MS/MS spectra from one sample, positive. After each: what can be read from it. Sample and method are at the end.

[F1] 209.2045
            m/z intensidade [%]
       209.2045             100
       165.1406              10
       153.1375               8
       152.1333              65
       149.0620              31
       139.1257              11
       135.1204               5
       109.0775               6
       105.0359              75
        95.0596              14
By mass alone: 165.1406 C10H17N2+, 109.0775 C6H9N2+. Elutes at 4.4 min.

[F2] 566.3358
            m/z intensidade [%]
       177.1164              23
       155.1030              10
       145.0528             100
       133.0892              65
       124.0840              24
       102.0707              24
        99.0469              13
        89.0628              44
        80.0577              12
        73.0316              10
Tentative composition C30H48NO9+. This ion alone may not settle the call. (p = 0.52). Elutes at 4.2 min.

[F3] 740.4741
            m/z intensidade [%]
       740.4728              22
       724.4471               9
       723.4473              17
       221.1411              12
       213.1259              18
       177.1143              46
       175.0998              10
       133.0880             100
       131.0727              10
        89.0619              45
[M+NH4]+ of C32H66O17; best candidate, uncertain: HO-PEG16-OH, OCCOCCOCCOCCOCCOCCOCCOCCOCCOCCOCCOCCOCCOCCOCCOCCO. Likely class: Organooxygen compounds. (p = 0.67). Elutes at 3.6 min.
Possible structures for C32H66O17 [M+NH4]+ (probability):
HO-PEG16-OH, OCCOCCOCCOCCOCCOCCOCCOCCOCCOCCOCCOCCOCCOCCOCCOCCO 67%
other 33%
Peak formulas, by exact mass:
89.0619 = C4H9O2+
133.0880 = C6H13O3+
177.1143 = C8H17O4+
213.1259 = C15H17O+
221.1411 = C10H21O5+
723.4473 = C32H67O17+ loss of NH3
740.4728 = precursor

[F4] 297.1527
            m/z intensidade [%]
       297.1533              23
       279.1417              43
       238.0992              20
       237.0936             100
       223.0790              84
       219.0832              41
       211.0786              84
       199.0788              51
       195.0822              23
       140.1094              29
Reads as metal adduct ion. (p = 0.77). Elutes at 3.8 min.

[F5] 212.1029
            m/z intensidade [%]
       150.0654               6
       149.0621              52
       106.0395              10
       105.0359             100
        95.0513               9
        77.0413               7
Tentative composition C11H15O4+. The selected precursor is its M+1 isotope peak. Elutes at 3.7 min.

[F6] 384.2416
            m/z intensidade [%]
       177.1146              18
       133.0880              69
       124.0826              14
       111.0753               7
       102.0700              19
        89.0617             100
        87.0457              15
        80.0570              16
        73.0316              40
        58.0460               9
By mass alone: 89.0617 C4H9O2+, 87.0457 C4H7O2+. Elutes at 3.7 min.

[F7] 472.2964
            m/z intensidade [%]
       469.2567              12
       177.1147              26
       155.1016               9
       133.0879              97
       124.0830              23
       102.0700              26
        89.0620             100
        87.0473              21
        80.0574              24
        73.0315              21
Tentative composition C24H42NO8+. A better scan would help confirm this. Some main peaks are unassigned, so the spectrum may be mixed. Elutes at 3.9 min.

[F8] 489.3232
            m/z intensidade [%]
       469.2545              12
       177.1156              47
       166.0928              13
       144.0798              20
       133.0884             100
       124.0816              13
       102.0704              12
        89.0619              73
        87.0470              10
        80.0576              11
By mass alone: 89.0619 C4H9O2+. Elutes at 3.9 min.

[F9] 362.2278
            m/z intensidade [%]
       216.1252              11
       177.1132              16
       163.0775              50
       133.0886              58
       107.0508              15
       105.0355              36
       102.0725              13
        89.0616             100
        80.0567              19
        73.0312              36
By mass alone: 89.0616 C4H9O2+. Elutes at 3.6 min.

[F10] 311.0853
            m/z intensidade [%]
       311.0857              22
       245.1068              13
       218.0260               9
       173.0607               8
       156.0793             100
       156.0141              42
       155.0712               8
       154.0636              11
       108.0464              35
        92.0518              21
[M+H]+ of C12H14N4O4S; best candidate, uncertain: Sulfadimethoxine, COc1cc(NS(=O)(=O)c2ccc(N)cc2)nc(OC)n1. Likely class: Benzene and substituted derivatives. A better scan would help confirm this. (p = 0.65). Elutes at 3.9 min.
Possible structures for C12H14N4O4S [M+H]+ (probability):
Sulfadimethoxine, COc1cc(NS(=O)(=O)c2ccc(N)cc2)nc(OC)n1 65%
sulphamoprine, COc1cc(OC)nc(NS(=O)(=O)c2ccc(N)cc2)n1 8%
Sulfadoxine, COc1ncnc(NS(=O)(=O)c2ccc(N)cc2)c1OC 4%
other 23%
Peak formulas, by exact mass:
155.0712 = C8H11O3+ loss of C4H4N4OS
245.1068 = C12H13N4O2+ loss of H2O2S
311.0857 = precursor

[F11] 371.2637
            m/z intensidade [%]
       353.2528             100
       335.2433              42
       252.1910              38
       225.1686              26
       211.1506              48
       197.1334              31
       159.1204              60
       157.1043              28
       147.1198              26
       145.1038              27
Ion C24H35O3+, likely [M+H-2H2O]+ of C24H38O5; structure open. Likely class: Steroids and steroid derivatives. (p = 0.77). Elutes at 4.5 min.
Possible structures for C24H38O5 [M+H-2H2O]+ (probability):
CC(CCC(=O)O)C1CCC2C3C(=CC(O)C12C)C1(C)CCC(O)CC1CC3O 12%
CC(CCC(=O)O)C1CCC2C3C(=O)C(O)C4CC(O)CCC4(C)C3CCC12C 10%
CC(CCC(=O)O)C1CCC2C3C(O)C=C4CC(O)CCC4(C)C3C(O)CC12C 3%
other 75%
Peak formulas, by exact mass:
197.1334 = C15H17+ loss of C9H18O3
211.1506 = C16H19+ loss of C8H16O3
353.2528 = C24H33O2+ loss of H2O

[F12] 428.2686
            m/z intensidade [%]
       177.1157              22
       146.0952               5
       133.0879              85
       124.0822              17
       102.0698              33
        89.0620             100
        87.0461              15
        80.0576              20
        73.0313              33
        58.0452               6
By mass alone: 89.0620 C4H9O2+, 87.0461 C4H7O2+. Elutes at 3.8 min.

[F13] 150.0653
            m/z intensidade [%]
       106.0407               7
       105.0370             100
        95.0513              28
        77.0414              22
Tentative composition C7H8N3O+. A better scan would help confirm this. Some main peaks are unassigned, so the spectrum may be mixed. Elutes at 3.7 min.

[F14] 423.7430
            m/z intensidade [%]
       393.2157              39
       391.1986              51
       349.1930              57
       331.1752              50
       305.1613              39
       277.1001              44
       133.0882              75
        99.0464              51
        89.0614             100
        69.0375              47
By mass alone: 99.0464 C5H7O2+, 89.0614 C4H9O2+. Elutes at 3.7 min.

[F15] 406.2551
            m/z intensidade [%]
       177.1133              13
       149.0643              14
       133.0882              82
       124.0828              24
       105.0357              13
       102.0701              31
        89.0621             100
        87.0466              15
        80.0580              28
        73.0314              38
Tentative composition C23H36NO5+. A better scan would help confirm this. Some main peaks are unassigned, so the spectrum may be mixed. Elutes at 3.7 min.

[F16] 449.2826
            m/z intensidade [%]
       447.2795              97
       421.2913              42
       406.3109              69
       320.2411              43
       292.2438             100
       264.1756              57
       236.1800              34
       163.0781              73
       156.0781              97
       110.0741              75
Tentative composition C23H37N4O5+. A better scan would help confirm this. (p = 0.67). Elutes at 4.5 min.
Peak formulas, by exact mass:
156.0781 = C6H10N3O2+

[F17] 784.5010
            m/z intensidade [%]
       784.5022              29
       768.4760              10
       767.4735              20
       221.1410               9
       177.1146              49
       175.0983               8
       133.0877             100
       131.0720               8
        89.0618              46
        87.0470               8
Likely HO-PEG17-OH, OCCOCCOCCOCCOCCOCCOCCOCCOCCOCCOCCOCCOCCOCCOCCOCCOCCO (C34H70O18, [M+NH4]+). Likely class: Organooxygen compounds. (p = 0.80). Elutes at 3.7 min.
Possible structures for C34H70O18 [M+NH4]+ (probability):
HO-PEG17-OH, OCCOCCOCCOCCOCCOCCOCCOCCOCCOCCOCCOCCOCCOCCOCCOCCOCCO 80%
other 20%
Peak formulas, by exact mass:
89.0618 = C4H9O2+
131.0720 = C6H11O3+
133.0877 = C6H13O3+
175.0983 = C8H15O4+
177.1146 = C8H17O4+
221.1410 = C10H21O5+
767.4735 = C34H71O18+ loss of NH3
784.5022 = precursor

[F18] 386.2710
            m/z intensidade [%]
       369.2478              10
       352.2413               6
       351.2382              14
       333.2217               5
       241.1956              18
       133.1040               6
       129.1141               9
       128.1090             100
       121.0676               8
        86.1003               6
Losses from the precursor: NH3 to 369.2478. Formula candidates: C21H40NO3S+ 0.37. Elutes at 4.4 min.

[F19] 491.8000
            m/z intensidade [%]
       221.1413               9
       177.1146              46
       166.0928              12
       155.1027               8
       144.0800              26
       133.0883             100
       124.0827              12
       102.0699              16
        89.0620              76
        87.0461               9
By mass alone: 89.0620 C4H9O2+, 87.0461 C4H7O2+. Elutes at 3.9 min.

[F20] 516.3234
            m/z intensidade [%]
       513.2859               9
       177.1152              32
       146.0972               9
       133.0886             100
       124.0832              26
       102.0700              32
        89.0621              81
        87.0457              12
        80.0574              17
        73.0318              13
Tentative composition C26H46NO9+. A better scan would help confirm this. Elutes at 4.0 min.

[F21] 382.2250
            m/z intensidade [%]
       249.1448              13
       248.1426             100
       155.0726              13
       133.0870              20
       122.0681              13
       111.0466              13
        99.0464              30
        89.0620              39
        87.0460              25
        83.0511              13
By mass alone: 87.0460 C4H7O2+, 83.0511 C5H7O+. Elutes at 3.6 min.

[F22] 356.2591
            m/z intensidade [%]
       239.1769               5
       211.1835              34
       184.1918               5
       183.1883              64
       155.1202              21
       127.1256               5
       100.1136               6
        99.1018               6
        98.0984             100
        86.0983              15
Tentative composition C18H34N3O4+. (p = 0.70). Elutes at 3.6 min.
Peak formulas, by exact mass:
86.0983 = C5H12N+
98.0984 = C6H12N+
100.1136 = C6H14N+
155.1202 = C8H15N2O+
183.1883 = C11H23N2+ loss of C7H11NO4
211.1835 = C12H23N2O+ loss of C6H11NO3
239.1769 = C13H23N2O2+ loss of C5H11NO2

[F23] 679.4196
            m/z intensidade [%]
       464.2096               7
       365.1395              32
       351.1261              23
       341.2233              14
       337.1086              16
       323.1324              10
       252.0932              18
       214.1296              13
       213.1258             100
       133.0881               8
[M+H]+ of C30H62O16; a weak lead is HO-PEG15-OH, OCCOCCOCCOCCOCCOCCOCCOCCOCCOCCOCCOCCOCCOCCOCCO or something close to it. A better scan would help confirm this. (p = 0.69). Elutes at 3.6 min.
Possible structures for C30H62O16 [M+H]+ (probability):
HO-PEG15-OH, OCCOCCOCCOCCOCCOCCOCCOCCOCCOCCOCCOCCOCCOCCOCCO 38%
other 62%
Peak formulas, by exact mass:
133.0881 = C6H13O3+
213.1258 = C15H17O+

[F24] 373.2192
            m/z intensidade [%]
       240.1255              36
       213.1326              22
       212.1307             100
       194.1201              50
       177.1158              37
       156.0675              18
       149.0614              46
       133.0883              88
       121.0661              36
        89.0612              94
Tentative composition C19H33O7+. A better scan would help confirm this. Elutes at 3.6 min.

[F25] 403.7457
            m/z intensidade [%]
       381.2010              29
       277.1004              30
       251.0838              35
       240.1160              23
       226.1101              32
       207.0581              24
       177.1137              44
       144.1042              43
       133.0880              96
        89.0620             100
By mass alone: 144.1042 C7H14NO2+, 89.0620 C4H9O2+. Elutes at 3.7 min.

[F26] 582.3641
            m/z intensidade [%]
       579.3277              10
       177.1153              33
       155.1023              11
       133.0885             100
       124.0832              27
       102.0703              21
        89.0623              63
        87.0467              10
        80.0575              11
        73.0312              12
Tentative composition C38H48NO4+. This ion alone may not settle the call. Elutes at 4.1 min.

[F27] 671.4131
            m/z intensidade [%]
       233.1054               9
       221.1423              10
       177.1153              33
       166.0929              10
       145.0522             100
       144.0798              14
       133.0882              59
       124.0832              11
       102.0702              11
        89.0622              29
Tentative composition C35H55N6O7+. The call may need more than this one scan. (p = 0.53). Elutes at 4.3 min.
Possible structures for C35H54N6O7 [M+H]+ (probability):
CC(C)CC(NC(=O)C(Cc1ccccc1)NC(=O)C1CCCN1C(=O)C1CCCN1C(=O)C(NC(=O)C(N)C(C)C)C(C)C)C(=O)O 10%
other 90%
Peak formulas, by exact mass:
144.0798 = C10H10N+
145.0522 = C7H5N4+
177.1153 = C9H13N4+

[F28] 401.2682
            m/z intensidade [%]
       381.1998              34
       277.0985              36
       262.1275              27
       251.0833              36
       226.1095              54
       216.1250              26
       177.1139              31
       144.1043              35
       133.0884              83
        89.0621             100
Ion formula C25H37O4+; adduct and structure open. A better scan would help confirm this. Some main peaks are unassigned, so the spectrum may be mixed. Elutes at 3.7 min.

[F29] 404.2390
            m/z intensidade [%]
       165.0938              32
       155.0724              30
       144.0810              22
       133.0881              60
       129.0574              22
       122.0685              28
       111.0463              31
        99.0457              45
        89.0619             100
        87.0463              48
By mass alone: 111.0463 C6H7O2+, 89.0619 C4H9O2+, 87.0463 C4H7O2+. Elutes at 3.6 min.

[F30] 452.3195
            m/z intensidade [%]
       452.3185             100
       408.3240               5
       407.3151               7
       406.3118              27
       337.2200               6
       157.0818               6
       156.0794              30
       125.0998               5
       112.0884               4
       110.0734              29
Losses from the precursor: CH2O2 to 406.3118. Formula candidates: C22H47NO6P+ 0.21. Elutes at 4.5 min.

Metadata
Organism or sample type: Homo sapiens
Mass spectrometer: maXis
Preparation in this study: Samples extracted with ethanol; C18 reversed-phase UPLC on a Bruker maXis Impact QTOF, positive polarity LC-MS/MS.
Material: feces
Clinical group: healthy late preterm infant
Method: C18 RP-UPLC maXis Impact positive mode
Repository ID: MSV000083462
